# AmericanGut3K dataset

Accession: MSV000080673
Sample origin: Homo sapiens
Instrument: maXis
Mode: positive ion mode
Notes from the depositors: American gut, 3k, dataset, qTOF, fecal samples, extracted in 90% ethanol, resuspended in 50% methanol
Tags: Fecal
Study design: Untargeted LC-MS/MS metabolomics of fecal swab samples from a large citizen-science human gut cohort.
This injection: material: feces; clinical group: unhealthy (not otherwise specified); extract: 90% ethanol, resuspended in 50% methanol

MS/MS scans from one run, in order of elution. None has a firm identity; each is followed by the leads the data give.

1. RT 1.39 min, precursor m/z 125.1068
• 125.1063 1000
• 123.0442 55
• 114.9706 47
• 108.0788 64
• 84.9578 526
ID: Ion formula probably C7H13N2+. This scan alone may not settle the call.

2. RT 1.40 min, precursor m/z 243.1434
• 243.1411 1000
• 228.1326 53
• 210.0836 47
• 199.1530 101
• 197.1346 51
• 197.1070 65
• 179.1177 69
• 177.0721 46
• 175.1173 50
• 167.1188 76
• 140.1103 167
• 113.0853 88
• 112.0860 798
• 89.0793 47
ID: Losses from the precursor: CO2 to 199.1530. Fragments with one fitting formula: 112.0860 C5H10N3+.

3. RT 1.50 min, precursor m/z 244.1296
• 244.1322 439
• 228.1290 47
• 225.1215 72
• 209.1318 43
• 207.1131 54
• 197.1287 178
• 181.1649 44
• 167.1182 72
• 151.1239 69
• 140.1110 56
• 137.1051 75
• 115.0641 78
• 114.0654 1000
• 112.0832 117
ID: Fragments with one fitting formula: 167.1182 C9H15N2O+, 114.0654 C4H8N3O+.

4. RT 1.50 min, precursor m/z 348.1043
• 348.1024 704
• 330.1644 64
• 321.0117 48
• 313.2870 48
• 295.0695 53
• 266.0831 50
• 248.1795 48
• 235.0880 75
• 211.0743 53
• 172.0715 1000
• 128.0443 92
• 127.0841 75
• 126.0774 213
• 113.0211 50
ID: Tentatively Cc1ncc([N+](=O)[O-])n1CCOC1OC(C(=O)O)C(O)C(O)C1O or a related isomer (C12H17N3O9, [M+H]+).
Peak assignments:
  128.0443 = C4H6N3O2+
  172.0715 = C6H10N3O3+ loss of C6H8O6
  348.1024 = C12H18N3O9+ (precursor)
Structure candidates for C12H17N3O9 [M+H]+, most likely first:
  Cc1ncc([N+](=O)[O-])n1CCOC1OC(C(=O)O)C(O)C(O)C1O: 0.66
  something else: 0.34

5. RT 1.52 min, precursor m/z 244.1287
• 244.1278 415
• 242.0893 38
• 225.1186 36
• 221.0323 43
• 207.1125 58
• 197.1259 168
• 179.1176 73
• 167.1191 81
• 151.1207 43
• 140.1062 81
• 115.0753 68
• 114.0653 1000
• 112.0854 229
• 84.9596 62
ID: Ion formula probably C10H18N3O4+. This ion alone may not settle the call.
Peak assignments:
  114.0653 = C4H8N3O+ loss of C6H10O3
  115.0753 = C6H11O2+ loss of C4H7N3O2
  140.1062 = C8H14NO+ loss of C2H4N2O3
  244.1278 = C10H18N3O4+ (precursor)

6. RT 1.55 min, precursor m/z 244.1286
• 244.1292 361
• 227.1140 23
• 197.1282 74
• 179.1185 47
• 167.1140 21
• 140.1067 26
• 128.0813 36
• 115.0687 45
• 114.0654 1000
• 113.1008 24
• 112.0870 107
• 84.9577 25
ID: Losses from the precursor: C5H8O4 to 112.0870. Candidate ion formulas, none certain: C10H18N3O4+ 0.90. The first would be C10H17N3O4 as [M+H]+. Assuming C10H18N3O4+: assigned ions: 114.0654 C4H8N3O+, 112.0870 C5H10N3+.

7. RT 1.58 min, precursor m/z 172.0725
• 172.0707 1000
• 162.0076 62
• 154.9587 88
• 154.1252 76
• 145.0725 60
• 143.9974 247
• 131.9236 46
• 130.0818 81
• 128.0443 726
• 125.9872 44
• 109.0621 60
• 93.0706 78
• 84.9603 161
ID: C6H9N3O3, seen as [M+H]+; assigned to Metronidazole, Cc1ncc([N+](=O)[O-])n1CCO.

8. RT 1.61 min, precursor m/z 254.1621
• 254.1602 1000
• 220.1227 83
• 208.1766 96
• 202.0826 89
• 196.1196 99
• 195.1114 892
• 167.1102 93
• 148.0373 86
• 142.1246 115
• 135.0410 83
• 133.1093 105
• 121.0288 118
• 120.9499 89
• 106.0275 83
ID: Ion formula probably C11H20N5O2+. This scan alone may not settle the call.
Peak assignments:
  121.0288 = C7H5O2+ loss of C4H15N5
  195.1114 = C10H15N2O2+ loss of CH5N3
  254.1602 = C11H20N5O2+ (precursor)
Structure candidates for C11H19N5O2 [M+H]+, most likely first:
  Verpacamide A, NC(N)=NCCCC1NC(=O)C2CCCN2C1=O: 0.43
  something else: 0.57

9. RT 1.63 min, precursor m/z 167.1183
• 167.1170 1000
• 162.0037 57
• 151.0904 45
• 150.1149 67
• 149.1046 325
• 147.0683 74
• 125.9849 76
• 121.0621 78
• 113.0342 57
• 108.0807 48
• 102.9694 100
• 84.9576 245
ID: Ion formula probably C9H15N2O+. This scan alone may not settle the call.

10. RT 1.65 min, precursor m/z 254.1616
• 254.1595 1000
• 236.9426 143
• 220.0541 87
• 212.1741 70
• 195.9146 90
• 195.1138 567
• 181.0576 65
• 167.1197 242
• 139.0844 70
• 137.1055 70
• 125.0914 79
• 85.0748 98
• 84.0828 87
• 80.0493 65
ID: The ion is C11H20N5O2+. This scan alone may not settle the call.

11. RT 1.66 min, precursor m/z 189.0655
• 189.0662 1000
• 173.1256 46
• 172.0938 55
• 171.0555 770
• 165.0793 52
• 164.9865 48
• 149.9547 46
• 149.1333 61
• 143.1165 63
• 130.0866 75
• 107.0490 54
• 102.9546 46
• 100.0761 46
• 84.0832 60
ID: Ion C10H9N2O2+, likely [M+H]+ of C10H8N2O2; structure open.
Peak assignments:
  107.0490 = C7H7O+ loss of C3H2N2O
  171.0555 = C10H7N2O+ loss of H2O
  189.0662 = C10H9N2O2+ (precursor)
Structure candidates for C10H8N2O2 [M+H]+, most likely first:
  5-aminoisoquinoline-6-carboxylic acid, Nc1c(C(=O)O)ccc2cnccc12: 0.16
  something else: 0.84

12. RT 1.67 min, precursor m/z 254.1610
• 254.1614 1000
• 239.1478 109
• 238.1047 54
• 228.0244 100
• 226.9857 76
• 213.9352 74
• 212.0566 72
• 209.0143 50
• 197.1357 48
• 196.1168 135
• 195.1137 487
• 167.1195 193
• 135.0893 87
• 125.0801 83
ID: The ion is C11H20N5O2+. This scan alone may not settle the call.

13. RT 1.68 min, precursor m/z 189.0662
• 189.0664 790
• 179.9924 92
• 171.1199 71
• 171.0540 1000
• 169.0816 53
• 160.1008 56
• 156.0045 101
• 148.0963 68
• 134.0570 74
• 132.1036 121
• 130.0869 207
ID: Ion formula probably C10H9N2O2+. This scan alone may not settle the call.
Peak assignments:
  171.0540 = C10H7N2O+ loss of H2O
  189.0664 = C10H9N2O2+ (precursor)
Structure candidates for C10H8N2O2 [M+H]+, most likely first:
  5-aminoisoquinoline-6-carboxylic acid, Nc1c(C(=O)O)ccc2cnccc12: 0.10
  something else: 0.90

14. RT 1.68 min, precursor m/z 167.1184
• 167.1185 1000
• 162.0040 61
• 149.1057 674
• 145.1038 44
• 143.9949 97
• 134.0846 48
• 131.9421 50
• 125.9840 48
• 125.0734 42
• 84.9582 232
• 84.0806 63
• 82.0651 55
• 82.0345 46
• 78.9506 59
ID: Ion formula probably C9H15N2O+. This scan alone may not settle the call.

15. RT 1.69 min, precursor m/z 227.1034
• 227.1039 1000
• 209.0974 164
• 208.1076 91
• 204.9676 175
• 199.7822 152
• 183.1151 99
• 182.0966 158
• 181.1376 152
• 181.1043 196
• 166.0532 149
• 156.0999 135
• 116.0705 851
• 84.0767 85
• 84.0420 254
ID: Fragments with one fitting formula: 116.0705 C5H10NO2+.
